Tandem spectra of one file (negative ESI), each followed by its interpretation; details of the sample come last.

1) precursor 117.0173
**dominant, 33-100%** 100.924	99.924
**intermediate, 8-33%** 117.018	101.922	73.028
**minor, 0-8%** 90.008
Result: Likely inorganic or metal-containing ion. Estimated probability 0.80. The spectrum may be mixed. Elutes at 13.4 min. Collision energy 30.

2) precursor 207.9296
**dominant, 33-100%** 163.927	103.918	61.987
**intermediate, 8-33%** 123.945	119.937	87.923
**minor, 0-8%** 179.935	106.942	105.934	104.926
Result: Likely inorganic or metal-containing ion. Estimated probability 0.80. The spectrum may be mixed. Elutes at 13.5 min. Collision energy 30.

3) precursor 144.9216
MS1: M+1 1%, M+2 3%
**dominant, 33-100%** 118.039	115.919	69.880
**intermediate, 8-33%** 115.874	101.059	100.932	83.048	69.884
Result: Likely inorganic or metal-containing ion. A better scan would help confirm this. Estimated probability 0.78. Elutes at 13.3 min. Collision energy 30.

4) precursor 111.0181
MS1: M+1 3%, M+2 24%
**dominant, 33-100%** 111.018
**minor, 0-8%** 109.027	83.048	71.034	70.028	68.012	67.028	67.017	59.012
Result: Neutral losses: HNCO to 68.012, CO2 to 67.028. No formula scored well. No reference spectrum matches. Elutes at 13.2 min. Collision energy 30.

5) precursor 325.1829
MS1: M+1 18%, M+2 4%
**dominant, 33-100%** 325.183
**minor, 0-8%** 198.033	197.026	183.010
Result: Ion formula C18H29O3S-; adduct and structure open. A better scan would help confirm this. Elutes at 13.3 min. Collision energy 30.

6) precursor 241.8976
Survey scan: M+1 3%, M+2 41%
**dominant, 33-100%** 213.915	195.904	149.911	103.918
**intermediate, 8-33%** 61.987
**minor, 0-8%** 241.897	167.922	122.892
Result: Likely inorganic or metal-containing ion. Estimated probability 0.80. Elutes at 13.5 min. Collision energy 30.

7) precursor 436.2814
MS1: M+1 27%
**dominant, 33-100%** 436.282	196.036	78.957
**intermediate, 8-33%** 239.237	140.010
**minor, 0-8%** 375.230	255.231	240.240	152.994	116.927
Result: Ion formula C21H43NO6P-; adduct and structure open. Elutes at 13.4 min. Collision energy 30.

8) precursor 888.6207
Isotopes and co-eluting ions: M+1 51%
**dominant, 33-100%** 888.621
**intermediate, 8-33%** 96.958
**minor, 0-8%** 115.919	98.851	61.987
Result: Ion formula C48H90NO11S-; adduct and structure open. Elutes at 13.3 min. Collision energy 30.

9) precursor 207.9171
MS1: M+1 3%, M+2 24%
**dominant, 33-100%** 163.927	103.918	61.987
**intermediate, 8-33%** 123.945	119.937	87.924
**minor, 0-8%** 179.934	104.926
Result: Likely inorganic or metal-containing ion. Estimated probability 0.80. Elutes at 13.5 min. Collision energy 30.

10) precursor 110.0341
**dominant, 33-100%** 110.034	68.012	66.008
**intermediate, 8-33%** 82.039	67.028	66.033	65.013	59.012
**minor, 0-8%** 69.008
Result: Neutral losses: CO to 82.039, HNCO to 67.028, CH3NO to 65.013. No formula scored well. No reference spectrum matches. Elutes at 13.4 min. Collision energy 30.

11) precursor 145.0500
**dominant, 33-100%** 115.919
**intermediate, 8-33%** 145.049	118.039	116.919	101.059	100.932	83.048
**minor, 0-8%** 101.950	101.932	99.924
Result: Ion formula C6H9O4-; adduct and structure open. Much of the strong signal is not assigned to this ion. The spectrum may be mixed. Elutes at 13.5 min. Collision energy 30.

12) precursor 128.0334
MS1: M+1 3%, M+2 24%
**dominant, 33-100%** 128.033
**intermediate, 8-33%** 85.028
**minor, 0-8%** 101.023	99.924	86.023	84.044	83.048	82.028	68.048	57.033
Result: Neutral losses: HCN to 101.023, HNCO to 85.028, CH2O2 to 82.028. No formula scored well. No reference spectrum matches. Elutes at 13.4 min. Collision energy 30.

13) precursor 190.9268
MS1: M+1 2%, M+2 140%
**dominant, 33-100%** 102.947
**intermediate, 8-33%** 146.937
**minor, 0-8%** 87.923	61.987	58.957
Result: Likely inorganic or metal-containing ion. Estimated probability 0.80. Elutes at 13.5 min. Collision energy 30.

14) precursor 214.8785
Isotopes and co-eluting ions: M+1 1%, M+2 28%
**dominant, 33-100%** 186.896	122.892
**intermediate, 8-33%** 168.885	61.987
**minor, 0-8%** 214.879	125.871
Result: Likely inorganic or metal-containing ion. Estimated probability 0.80. Elutes at 13.5 min. Collision energy 30.

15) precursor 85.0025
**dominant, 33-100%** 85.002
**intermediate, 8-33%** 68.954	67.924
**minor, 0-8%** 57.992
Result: Likely inorganic or metal-containing ion. Estimated probability 0.80. The spectrum may be mixed. Elutes at 13.3 min. Collision energy 30.

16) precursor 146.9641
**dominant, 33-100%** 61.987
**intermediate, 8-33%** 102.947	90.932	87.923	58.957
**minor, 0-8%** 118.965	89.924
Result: Likely inorganic or metal-containing ion. A better scan would help confirm this. Estimated probability 0.78. Elutes at 13.5 min. Collision energy 30.

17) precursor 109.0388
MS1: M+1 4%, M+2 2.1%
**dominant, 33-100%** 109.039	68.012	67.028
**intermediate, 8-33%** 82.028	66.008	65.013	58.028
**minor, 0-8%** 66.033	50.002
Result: Neutral losses: HCN to 82.028, C2H2O to 67.028. No formula scored well. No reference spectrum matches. Elutes at 13.3 min. Collision energy 30.

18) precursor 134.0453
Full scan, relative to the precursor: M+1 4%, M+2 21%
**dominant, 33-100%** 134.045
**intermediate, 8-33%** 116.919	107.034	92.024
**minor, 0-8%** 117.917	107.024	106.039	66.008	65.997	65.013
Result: Neutral losses: HCN to 107.034. No formula scored well. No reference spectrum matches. Elutes at 13.3 min. Collision energy 30.

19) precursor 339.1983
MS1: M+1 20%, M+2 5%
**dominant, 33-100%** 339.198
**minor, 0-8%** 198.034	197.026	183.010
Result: Ion formula C19H31O3S-; adduct and structure open. A better scan would help confirm this. Elutes at 13.3 min. Collision energy 30.

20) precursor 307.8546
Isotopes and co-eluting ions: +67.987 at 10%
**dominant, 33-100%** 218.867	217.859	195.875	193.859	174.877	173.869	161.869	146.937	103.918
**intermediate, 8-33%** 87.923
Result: Likely inorganic or metal-containing ion. Estimated probability 0.80. Elutes at 13.5 min. Collision energy 30.

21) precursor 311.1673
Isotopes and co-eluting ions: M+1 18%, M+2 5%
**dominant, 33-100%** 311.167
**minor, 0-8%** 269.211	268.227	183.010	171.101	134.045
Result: Ion formula C17H27O3S-; adduct and structure open. A better scan would help confirm this. Elutes at 13.2 min. Collision energy 30.

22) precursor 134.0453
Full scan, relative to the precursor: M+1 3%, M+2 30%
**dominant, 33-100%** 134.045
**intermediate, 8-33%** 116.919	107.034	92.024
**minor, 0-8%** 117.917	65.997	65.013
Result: Ion formula C4H8NO4-; adduct and structure open. A better scan would help confirm this. Elutes at 13.4 min. Collision energy 30.

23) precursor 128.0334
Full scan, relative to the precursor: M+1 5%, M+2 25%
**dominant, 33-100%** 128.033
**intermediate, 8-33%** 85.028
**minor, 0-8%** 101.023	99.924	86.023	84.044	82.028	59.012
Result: Neutral losses: HCN to 101.023, HNCO to 85.028, CH2O2 to 82.028. No formula scored well. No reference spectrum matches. Elutes at 13.5 min. Collision energy 30.

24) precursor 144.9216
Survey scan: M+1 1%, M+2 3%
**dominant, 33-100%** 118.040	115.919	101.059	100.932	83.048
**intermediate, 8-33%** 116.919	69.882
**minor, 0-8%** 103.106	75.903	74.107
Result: Likely inorganic or metal-containing ion. A better scan would help confirm this. Estimated probability 0.78. Elutes at 13.4 min. Collision energy 30.

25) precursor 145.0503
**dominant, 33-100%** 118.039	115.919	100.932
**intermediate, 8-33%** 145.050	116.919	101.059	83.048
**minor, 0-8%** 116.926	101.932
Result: Ion formula C6H9O4-; adduct and structure open. Much of the strong signal is not assigned to this ion. The spectrum may be mixed. Elutes at 13.4 min. Collision energy 30.

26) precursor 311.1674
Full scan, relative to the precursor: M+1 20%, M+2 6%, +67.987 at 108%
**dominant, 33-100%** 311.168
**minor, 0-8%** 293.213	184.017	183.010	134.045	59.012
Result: Ion formula probably C17H27O3S-. Elutes at 13.3 min. Collision energy 30.

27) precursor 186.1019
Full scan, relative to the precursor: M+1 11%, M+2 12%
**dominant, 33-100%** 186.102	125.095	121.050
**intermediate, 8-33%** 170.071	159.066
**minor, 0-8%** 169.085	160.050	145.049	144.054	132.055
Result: Neutral losses: C3H6 to 144.054. No formula scored well. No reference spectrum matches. Elutes at 13.2 min. Collision energy 30.

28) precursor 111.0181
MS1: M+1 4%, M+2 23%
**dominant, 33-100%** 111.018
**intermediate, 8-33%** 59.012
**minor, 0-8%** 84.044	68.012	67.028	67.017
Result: Neutral losses: HNCO to 68.012, CO2 to 67.028. No formula scored well. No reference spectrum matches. Elutes at 13.3 min. Collision energy 30.

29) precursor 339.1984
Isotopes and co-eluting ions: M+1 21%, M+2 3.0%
**dominant, 33-100%** 339.198 [C19H31O3S- precursor]
**minor, 0-8%** 311.240	271.226	198.034 [C9H10O3S-•]	197.026 [C9H9O3S-]	183.010 [C8H7O3S-]
Result: C19H31O3S-; most likely C19H32O3S as [M-H]-. No structure assigned. Likely class: Benzene and substituted derivatives. Estimated probability 0.97. Elutes at 13.2 min. Collision energy 30.
Chance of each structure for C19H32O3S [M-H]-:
- 4-tridecan-3-ylbenzenesulfonic acid, CCCCCCCCCCC(CC)c1ccc(S(=O)(=O)O)cc1 18%
- none of these 82%

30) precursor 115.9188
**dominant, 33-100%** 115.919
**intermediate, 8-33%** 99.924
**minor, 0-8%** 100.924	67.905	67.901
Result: Likely inorganic or metal-containing ion. Estimated probability 0.65. Elutes at 13.3 min. Collision energy 30.

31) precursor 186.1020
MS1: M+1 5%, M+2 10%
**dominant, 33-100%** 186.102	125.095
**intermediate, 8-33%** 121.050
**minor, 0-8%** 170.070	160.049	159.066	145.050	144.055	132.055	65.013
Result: Neutral losses: C3H6 to 144.055. No formula scored well. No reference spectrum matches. Elutes at 13.4 min. Collision energy 30.

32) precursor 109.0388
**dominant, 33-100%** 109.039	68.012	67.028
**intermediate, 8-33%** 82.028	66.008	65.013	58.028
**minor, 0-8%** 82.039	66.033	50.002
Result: Neutral losses: HCN to 82.028, C2H2O to 67.028. No formula scored well. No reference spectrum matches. Elutes at 13.4 min. Collision energy 30.

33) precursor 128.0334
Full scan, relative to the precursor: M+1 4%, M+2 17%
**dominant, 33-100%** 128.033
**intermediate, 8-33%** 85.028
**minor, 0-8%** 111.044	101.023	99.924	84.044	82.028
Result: Neutral losses: HCN to 101.023, HNCO to 85.028, CH2O2 to 82.028. No formula scored well. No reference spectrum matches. Elutes at 13.3 min. Collision energy 30.

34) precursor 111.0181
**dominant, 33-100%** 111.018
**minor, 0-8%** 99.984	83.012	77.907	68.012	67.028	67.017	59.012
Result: Neutral losses: HNCO to 68.012, CO2 to 67.028. No formula scored well. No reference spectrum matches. Elutes at 13.5 min. Collision energy 30.

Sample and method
Organism: Homo sapiens
Preparation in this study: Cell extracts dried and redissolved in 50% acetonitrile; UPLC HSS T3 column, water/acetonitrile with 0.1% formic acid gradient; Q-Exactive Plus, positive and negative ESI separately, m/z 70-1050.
Strain: RKO
Genotype: wild type (negative control shRNA)
Time: 72 h pyruvate deprivation
Material: colorectal cancer cells
Method: negative mode, HSS T3 reversed phase
Treatment: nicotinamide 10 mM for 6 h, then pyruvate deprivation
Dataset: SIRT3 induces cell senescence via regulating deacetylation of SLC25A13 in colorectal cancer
